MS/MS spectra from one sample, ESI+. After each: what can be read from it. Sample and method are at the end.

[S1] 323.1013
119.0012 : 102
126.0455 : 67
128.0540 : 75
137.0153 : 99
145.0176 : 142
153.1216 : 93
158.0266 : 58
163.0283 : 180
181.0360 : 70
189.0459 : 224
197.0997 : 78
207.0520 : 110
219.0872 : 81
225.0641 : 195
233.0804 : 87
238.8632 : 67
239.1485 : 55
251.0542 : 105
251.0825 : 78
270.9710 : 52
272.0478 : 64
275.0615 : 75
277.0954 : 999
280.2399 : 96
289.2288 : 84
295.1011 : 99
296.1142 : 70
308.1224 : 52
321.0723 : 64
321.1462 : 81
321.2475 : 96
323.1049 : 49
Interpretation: Ion formula probably C11H20N2O7P+. (p = 0.58). Retention 82 s.
Annotated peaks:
323.1049 precursor
277.0954 C10H18N2O5P+
225.0641 C6H14N2O5P+
207.0520 C10H9NO4+•
Structure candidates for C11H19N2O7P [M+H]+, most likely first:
CC(C)(C)c1onc(OCP(=O)(O)O)c1CC(N)C(=O)O 0.38
none of these 0.62

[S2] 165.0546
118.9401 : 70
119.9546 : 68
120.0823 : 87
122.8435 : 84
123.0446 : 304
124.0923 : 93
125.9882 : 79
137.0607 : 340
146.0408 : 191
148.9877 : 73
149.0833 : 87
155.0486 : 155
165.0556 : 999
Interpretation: Losses from the precursor: CO to 137.0607, C2H2O to 123.0446. Low-mass fragments fit 123.0446 C7H7O2+. Retention 85 s.

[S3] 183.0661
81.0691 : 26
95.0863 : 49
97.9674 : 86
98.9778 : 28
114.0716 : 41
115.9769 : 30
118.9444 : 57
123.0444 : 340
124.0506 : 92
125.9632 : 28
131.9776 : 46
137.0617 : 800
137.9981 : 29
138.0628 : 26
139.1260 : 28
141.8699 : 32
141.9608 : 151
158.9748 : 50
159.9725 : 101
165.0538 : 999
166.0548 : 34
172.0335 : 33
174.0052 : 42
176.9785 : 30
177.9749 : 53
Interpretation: Ion formula probably C9H11O4+. Another ion of the same compound would help confirm this. Retention 85 s.

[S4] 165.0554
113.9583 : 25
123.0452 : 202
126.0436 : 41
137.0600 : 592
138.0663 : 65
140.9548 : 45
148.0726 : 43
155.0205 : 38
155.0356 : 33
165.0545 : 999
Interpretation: Ion formula probably C9H9O3+. This scan alone may not settle the call. (p = 0.81). Retention 86 s.
Annotated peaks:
165.0545 precursor
137.0600 C8H9O2+
123.0452 C7H7O2+

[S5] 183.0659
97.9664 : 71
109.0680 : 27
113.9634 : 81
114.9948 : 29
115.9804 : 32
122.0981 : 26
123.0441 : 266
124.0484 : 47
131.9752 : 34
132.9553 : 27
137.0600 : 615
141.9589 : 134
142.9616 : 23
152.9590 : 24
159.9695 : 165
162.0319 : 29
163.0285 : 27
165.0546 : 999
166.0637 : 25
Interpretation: Ion formula probably C9H11O4+. Another ion of the same compound would help confirm this. (p = 0.59). Retention 86 s.
Annotated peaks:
165.0546 C9H9O3+
137.0600 C8H9O2+
123.0441 C7H7O2+

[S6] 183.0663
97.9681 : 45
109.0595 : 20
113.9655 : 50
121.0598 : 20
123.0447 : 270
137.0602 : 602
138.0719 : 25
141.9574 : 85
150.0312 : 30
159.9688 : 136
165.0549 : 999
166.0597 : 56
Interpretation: [M+H]+ of C9H10O4; best candidate, uncertain: 3,5-Dihydroxyphenylpropionoic acid, O=C(O)CCc1cc(O)cc(O)c1. (p = 0.61). Retention 87 s.
Annotated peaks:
165.0549 C9H9O3+
137.0602 C8H9O2+
123.0447 C7H7O2+
Structure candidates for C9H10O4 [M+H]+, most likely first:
3,5-Dihydroxyphenylpropionoic acid, O=C(O)CCc1cc(O)cc(O)c1 0.61
none of these 0.39

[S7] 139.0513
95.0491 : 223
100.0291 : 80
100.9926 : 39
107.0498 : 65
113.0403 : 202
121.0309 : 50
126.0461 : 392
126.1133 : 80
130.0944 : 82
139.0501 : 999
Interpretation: Ion formula probably C6H7N2O2+. This scan alone may not settle the call. Retention 88 s.

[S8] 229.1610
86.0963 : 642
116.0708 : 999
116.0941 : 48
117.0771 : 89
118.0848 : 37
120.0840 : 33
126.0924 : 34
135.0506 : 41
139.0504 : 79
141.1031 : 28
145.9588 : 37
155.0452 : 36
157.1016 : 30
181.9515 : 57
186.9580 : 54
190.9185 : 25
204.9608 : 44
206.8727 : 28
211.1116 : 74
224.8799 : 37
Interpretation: Unknown. Retention 89 s.

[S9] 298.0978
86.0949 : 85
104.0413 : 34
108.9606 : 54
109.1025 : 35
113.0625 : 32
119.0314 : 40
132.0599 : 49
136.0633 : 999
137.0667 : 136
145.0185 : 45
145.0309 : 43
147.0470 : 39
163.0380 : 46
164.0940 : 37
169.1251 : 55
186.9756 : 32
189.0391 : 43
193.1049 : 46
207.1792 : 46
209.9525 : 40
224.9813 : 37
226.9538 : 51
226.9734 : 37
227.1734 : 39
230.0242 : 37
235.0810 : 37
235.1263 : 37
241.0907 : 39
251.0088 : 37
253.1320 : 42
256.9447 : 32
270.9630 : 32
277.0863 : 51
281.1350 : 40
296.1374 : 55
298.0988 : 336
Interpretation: [M+H]+ of C11H15N5O3S; best candidate, uncertain: 5'-methylthioadenosine, CSCC1OC(n2cnc3c(N)ncnc32)C(O)C1O. Likely class: 5'-deoxyribonucleosides. (p = 0.58). Retention 93 s.
Annotated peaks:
298.0988 precursor
136.0633 C7H8N2O+•
132.0599 C4H10N3S+
Structure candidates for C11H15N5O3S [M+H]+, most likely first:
5'-methylthioadenosine, CSCC1OC(n2cnc3c(N)ncnc32)C(O)C1O 0.58
CSC1C(O)C(CO)OC1n1cnc2c(N)ncnc21 0.12
CC1(n2cnc3c(N)ncnc32)OC(CO)C(O)C1S 0.06
CC(O)C1OC(n2cnc3c(N)ncnc32)C(S)C1O 0.03
none of these 0.21

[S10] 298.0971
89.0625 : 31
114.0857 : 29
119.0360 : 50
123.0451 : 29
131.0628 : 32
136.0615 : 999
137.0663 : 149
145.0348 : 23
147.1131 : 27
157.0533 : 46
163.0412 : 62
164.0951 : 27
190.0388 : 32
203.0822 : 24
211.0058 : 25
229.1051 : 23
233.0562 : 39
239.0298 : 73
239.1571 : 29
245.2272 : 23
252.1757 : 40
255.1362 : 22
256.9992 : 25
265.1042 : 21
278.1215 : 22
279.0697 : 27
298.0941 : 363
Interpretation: [M+H]+ of C11H15N5O3S; best candidate, uncertain: 5'-methylthioadenosine, CSCC1OC(n2cnc3c(N)ncnc32)C(O)C1O. (p = 0.69). Retention 94 s.
Annotated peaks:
136.0615 C5H6N5+
119.0360 C5H3N4+
Structure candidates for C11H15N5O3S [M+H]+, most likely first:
5'-methylthioadenosine, CSCC1OC(n2cnc3c(N)ncnc32)C(O)C1O 0.69
none of these 0.31

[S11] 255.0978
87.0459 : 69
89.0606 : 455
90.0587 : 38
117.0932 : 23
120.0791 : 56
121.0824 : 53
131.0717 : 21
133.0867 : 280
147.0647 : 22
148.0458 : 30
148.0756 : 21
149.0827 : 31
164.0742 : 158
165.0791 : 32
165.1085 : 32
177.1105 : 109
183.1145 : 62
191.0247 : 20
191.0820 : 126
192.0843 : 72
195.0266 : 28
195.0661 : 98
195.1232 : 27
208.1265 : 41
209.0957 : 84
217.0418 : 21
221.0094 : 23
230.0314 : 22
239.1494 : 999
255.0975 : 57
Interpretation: The ion is C11H15N2O5+. This scan alone may not settle the call. Much of the strong signal is not assigned to this ion. Retention 94 s.

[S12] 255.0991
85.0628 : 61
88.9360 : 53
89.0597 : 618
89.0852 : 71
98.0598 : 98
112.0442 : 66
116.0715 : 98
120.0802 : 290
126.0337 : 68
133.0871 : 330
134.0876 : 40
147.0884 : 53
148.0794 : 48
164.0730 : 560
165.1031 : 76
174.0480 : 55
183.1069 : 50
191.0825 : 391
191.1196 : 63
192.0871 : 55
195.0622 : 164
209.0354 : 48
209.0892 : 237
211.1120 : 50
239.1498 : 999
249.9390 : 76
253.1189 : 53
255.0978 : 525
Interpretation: The ion is C11H15N2O5+. Retention 95 s.

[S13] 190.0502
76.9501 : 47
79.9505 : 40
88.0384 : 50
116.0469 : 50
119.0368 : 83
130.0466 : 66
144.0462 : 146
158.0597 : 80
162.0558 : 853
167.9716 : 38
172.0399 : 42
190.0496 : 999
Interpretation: Likely Kynurenic acid, O=C(O)c1cc(=O)c2ccccc2[nH]1 (C10H7NO3, [M+H]+). Likely class: Quinolines and derivatives. (p = 0.76). Retention 98 s.
Annotated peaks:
190.0496 precursor
172.0399 C10H6NO2+
162.0558 C9H8NO2+
Structure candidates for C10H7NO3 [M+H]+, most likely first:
Kynurenic acid, O=C(O)c1cc(=O)c2ccccc2[nH]1 0.76
8-hydroxy-2-quinolinecarboxylic acid, O=C(O)c1ccc2cccc(O)c2n1 0.05
none of these 0.19

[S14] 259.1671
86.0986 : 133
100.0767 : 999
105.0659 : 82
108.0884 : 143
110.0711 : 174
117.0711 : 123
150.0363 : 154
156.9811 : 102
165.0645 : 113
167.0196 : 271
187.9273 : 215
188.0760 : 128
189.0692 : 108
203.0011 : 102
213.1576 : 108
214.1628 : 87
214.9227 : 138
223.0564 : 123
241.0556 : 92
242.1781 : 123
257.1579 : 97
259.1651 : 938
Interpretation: Ion formula probably C12H23N2O4+. This scan alone may not settle the call. Retention 99 s.

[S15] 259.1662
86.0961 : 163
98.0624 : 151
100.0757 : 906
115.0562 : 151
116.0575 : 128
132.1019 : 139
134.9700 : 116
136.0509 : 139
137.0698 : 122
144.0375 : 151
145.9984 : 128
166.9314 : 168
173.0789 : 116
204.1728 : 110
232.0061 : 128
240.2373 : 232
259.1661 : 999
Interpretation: Ion C12H23N2O4+, likely [M+H]+ of C12H22N2O4; structure open. Retention 100 s.

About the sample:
Sample origin: Homo sapiens
Mass spectrometer: maXis
Study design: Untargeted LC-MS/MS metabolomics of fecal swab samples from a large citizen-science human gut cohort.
Clinical group: healthy
Material: feces
Extract: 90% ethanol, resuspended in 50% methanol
Study: AmericanGut3K dataset
Keywords: Fecal
